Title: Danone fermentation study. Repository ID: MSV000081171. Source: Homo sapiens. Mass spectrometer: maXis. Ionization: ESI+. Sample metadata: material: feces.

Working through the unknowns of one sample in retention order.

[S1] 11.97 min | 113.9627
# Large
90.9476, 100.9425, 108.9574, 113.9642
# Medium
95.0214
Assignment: Likely inorganic or metal-containing ion. This scan alone may not settle the call.

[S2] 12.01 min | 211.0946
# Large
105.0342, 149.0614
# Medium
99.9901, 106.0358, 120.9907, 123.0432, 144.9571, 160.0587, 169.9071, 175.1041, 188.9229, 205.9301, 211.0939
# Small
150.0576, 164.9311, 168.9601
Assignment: Best ion formula, uncertain: C9H16NaO4+. This scan alone may not settle the call. Much of the strong signal is not assigned to this ion.

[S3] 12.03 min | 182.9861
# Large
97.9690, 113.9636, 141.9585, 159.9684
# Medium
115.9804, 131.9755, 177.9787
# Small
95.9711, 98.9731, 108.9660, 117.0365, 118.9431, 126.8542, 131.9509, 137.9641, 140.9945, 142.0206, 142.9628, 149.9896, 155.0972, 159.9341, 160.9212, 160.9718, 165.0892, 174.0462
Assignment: Likely inorganic or metal-containing ion.

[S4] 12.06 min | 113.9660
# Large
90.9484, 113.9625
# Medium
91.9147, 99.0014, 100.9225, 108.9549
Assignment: Likely inorganic or metal-containing ion.

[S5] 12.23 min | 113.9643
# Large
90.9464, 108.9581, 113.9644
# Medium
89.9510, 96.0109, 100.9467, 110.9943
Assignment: Likely inorganic or metal-containing ion.

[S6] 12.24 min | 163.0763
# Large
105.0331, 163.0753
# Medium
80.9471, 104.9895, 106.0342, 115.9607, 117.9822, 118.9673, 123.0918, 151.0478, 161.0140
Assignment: C10H11O2+; most likely C10H10O2 as [M+H]+. No structure assigned. This scan alone may not settle the call.
Fragment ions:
  163.0753 C10H11O2+ (precursor)
  105.0331 C7H5O+
Structure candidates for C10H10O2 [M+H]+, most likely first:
  0.23 Allyl benzoate, C=CCOC(=O)c1ccccc1
  0.07 Benzoylacetone, CC(=O)CC(=O)c1ccccc1
  0.05 1-(7-methoxycyclohepta-1,3,4,6-tetraen-1-yl)ethanone, COC1=CC=C=CC=C1C(C)=O
  0.65 other

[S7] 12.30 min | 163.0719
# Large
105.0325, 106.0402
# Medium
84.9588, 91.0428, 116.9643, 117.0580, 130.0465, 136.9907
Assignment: Unassigned.

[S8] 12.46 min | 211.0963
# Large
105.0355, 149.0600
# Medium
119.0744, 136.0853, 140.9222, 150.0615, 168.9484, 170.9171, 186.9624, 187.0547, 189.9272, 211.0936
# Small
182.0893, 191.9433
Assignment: Likely 2-(2-Hydroxyethoxy)ethyl benzoate, O=C(OCCOCCO)c1ccccc1 (C11H14O4, [M+H]+). Likely class: Benzene and substituted derivatives. This scan alone may not settle the call.
Fragment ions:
  149.0600 C9H9O2+
Structure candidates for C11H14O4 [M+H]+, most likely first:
  0.77 2-(2-Hydroxyethoxy)ethyl benzoate, O=C(OCCOCCO)c1ccccc1
  0.23 other

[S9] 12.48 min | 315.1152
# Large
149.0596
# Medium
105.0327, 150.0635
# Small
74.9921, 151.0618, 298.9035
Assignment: Ranked ion formulas (unconfirmed): C11H20N2NaO7+, score 0.09.

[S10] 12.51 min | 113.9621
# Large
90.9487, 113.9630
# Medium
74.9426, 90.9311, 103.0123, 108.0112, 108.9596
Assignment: Likely inorganic or metal-containing ion. This scan alone may not settle the call.

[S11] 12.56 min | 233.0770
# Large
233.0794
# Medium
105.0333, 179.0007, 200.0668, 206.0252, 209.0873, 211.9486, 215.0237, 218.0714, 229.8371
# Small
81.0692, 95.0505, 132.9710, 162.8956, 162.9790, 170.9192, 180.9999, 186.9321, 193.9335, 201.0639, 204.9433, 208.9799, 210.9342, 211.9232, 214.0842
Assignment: Best ion formula, uncertain: C11H14NaO4+. This scan alone may not settle the call.

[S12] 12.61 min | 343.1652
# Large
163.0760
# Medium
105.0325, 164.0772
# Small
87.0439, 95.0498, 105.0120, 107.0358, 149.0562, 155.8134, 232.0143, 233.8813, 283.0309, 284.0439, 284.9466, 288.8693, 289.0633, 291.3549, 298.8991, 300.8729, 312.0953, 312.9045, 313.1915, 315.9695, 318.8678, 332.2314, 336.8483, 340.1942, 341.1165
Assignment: C19H23N2O4+; most likely C19H22N2O4 as [M+H]+. No structure assigned. This scan alone may not settle the call.
Fragment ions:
  163.0760 C10H11O2+
  105.0325 C7H5O+

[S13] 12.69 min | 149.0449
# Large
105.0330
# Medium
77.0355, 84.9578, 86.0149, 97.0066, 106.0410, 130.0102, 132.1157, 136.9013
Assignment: Best ion formula, uncertain: C6H5N4O+. This scan alone may not settle the call.

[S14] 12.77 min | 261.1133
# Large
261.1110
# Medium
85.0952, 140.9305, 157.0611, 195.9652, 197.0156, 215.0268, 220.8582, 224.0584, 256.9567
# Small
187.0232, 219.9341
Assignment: Best ion formula, uncertain: C15H17O4+. This scan alone may not settle the call.

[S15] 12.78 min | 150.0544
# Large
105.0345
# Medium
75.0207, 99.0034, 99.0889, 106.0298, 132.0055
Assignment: Composition C8H8NO2+; not identified further. This scan alone may not settle the call.

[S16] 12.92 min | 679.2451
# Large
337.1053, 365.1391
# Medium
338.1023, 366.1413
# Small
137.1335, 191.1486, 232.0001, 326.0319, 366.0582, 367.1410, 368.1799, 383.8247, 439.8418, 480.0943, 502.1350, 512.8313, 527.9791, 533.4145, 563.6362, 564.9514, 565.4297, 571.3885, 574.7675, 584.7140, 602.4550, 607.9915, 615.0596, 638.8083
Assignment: C35H35N8O5S+; most likely C35H34N8O5S as [M+H]+. No structure assigned. This scan alone may not settle the call.
Structure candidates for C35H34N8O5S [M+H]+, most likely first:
  0.22 [C-]#[N+]C(=Cc1cc2c(s1)-c1ccc(N(C)CCOC(=O)NCc3ccc(COc4nc(N)nc5nc[nH]c45)cc3)cc1C2(C)C)C(=O)OC
  0.11 COC(=O)C(C#N)=Cc1cc2c(s1)-c1ccc(N(C)CCOC(=O)NCc3ccc(COc4nc(N)nc5nc[nH]c45)cc3)cc1C2(C)C
  0.67 other

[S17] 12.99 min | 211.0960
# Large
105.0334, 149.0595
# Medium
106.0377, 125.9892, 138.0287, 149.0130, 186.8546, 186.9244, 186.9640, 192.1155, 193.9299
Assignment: Likely 2-(2-Hydroxyethoxy)ethyl benzoate, O=C(OCCOCCO)c1ccccc1 (C11H14O4, [M+H]+). Likely class: Benzene and substituted derivatives. This scan alone may not settle the call.
Fragment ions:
  149.0595 C9H9O2+
  105.0334 C7H5O+ benzoyl
Structure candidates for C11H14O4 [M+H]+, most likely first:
  0.71 2-(2-Hydroxyethoxy)ethyl benzoate, O=C(OCCOCCO)c1ccccc1
  0.29 other
